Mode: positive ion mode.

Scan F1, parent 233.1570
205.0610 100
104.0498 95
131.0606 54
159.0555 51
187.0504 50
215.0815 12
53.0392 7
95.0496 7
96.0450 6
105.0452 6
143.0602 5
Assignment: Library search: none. No confident formula. Retention 24 s. Energy setting: 57.

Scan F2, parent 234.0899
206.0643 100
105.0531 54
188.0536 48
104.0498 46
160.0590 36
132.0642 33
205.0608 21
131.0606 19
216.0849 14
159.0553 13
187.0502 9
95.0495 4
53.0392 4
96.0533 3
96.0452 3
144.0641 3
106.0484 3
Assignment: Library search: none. No confident formula. By mass alone: 104.0498 C7H6N+. The spectrum may be mixed. Retention 24 s. Energy setting: 57.

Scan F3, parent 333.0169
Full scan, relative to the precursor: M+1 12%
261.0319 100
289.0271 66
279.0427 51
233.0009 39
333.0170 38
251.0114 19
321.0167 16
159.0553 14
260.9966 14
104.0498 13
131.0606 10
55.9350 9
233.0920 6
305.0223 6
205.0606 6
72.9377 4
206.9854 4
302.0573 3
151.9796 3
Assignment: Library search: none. No confident formula. Mass differences fit CO2 to 289.0271. By mass alone: 159.0553 C9H7N2O+, 131.0606 C8H7N2+, 104.0498 C7H6N+. Retention 24 s. Energy setting: 57.

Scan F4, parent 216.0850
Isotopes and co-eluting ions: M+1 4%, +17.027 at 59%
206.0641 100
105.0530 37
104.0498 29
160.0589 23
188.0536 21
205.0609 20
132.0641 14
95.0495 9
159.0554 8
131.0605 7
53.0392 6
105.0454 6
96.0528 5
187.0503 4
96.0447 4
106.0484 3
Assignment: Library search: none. No confident formula. Mass differences fit C2H4 to 188.0536. By mass alone: 105.0454 C6H5N2+, 104.0498 C7H6N+, 95.0495 C6H7O+, 53.0392 C4H5+. Retention 24 s. Energy setting: 57.

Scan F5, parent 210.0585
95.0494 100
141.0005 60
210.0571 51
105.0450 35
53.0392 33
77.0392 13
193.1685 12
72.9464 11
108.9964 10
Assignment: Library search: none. No confident formula. By mass alone: 95.0494 C6H7O+, 77.0392 C6H5+. Retention 216 s. Energy setting: 57.

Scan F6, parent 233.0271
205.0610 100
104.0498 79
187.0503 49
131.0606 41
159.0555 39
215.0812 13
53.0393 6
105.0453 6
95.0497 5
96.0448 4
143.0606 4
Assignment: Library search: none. No confident formula. By mass alone: 95.0497 C6H7O+. The spectrum may be mixed. Retention 24 s. Energy setting: 57.

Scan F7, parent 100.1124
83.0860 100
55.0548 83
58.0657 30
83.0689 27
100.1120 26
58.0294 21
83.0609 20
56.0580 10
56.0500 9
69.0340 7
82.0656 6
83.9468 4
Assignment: [M+H]+ of C6H13N, probably Cyclohexylamine, NC1CCCCC1. Likely class: Organonitrogen compounds. Confidence 0.80. The spectrum may be mixed. Retention 106 s. Energy setting: 57.
Peak assignments: m/z 55.0548 C4H7+ | m/z 56.0500 C3H6N+ | m/z 58.0657 C3H8N+ | m/z 83.0860 C6H11+ | m/z 100.1120 precursor
Candidates for C6H13N [M+H]+, with the chance of each: Cyclohexylamine, NC1CCCCC1 (0.80) | not listed (0.20)

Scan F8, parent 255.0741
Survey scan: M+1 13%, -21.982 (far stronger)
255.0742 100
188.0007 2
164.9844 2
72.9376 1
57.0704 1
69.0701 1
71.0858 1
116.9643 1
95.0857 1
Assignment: Ion formula C12H12N2NaO3+; adduct and structure open. Another ion of the same compound would help confirm this. Retention 24 s. Energy setting: 57.

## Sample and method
Acquired on: Thermo Q Exactive HF hybrid Orbitrap
Preparation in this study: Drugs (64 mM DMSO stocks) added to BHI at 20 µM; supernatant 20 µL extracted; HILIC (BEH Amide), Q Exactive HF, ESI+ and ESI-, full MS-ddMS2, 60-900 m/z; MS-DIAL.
Dose: 20 µM
Medium: Brain Heart Infusion
Material: bacterial growth medium
Treatment: Nalidixicacid
Run type: medium control
Title: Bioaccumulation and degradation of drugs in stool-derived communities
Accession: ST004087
